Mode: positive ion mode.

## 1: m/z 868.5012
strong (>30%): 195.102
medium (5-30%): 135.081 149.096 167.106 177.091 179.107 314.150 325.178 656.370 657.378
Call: Low-mass fragments fit 149.096 C10H13O+, 135.081 C9H11O+. RT = 397 s

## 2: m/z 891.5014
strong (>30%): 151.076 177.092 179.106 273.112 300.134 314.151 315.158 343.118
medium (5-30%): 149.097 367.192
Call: Low-mass fragments fit 151.076 C9H11O2+, 149.097 C10H13O+. RT = 391 s

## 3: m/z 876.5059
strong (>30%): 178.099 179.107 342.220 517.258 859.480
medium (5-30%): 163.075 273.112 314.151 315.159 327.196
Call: Neutral losses: NH3 to 859.480. RT = 415 s

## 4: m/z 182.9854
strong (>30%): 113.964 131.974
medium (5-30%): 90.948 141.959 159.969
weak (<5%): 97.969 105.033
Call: Reads as inorganic or metal-containing ion. RT = 540 s

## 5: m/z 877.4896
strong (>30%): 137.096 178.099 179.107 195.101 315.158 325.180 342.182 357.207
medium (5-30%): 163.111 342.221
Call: Low-mass fragments fit 137.096 C9H13O+. RT = 386 s

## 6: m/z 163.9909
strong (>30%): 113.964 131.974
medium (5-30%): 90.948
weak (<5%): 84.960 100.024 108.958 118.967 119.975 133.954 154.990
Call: Reads as inorganic or metal-containing ion. RT = 467 s

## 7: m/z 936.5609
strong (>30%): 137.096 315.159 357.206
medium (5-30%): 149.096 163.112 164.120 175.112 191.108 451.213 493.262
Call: Low-mass fragments fit 163.112 C11H15O+, 149.096 C10H13O+, 137.096 C9H13O+. RT = 395 s

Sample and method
Sample origin: Zea mays, Bacillus subtilis
Instrument: Q-Exactive
Preparation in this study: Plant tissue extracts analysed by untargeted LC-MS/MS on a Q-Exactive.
Time: time point T4
Material: root
Project: Corn Time Laps II
